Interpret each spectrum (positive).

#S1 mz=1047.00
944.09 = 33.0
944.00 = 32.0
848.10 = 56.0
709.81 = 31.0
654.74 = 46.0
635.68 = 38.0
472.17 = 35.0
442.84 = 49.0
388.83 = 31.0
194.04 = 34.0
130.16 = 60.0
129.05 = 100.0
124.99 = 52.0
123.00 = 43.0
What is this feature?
Best ion formula, uncertain: C67H132NO6+. Retention time: 1.1 min.

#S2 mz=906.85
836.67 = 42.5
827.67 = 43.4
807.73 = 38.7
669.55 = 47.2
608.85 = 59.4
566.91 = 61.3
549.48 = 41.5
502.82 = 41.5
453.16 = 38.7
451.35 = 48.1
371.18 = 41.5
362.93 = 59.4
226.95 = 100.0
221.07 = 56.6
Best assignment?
Best ion formula, uncertain: C57H112NO6+. Retention time: 7.5 min.

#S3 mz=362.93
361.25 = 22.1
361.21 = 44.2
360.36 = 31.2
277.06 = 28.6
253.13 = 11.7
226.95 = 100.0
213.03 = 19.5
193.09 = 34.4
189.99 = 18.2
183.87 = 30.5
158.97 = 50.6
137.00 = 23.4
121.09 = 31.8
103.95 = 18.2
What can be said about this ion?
Likely inorganic or metal-containing ion. This scan alone may not settle the call. Retention time: 9.2 min.

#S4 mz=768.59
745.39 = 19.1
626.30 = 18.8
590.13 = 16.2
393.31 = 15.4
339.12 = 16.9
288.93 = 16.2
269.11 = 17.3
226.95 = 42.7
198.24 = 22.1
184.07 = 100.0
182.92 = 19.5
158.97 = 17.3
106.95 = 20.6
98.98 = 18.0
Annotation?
Best ion formula, uncertain: C44H83NO7P+. Retention time: 7.4 min.

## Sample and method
Instrument: maXis
Study design: Coral-associated Pseudoalteromonas isolate from Montastraea annularis was profiled by mass spectrometry.
Sample metadata: run type: blank; method: maXis instrument
Project: Coral microbial isolate PF 2ta6
MassIVE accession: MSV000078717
